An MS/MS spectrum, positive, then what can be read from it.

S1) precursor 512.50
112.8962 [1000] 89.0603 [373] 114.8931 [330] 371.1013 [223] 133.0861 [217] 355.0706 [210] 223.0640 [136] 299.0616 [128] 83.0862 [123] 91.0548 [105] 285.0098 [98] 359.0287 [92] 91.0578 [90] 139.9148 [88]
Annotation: Likely siloxane background ion. A better scan would help confirm this. (p = 0.93). It comes off at 1119 s.

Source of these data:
Organism listed for the study: Water
Sample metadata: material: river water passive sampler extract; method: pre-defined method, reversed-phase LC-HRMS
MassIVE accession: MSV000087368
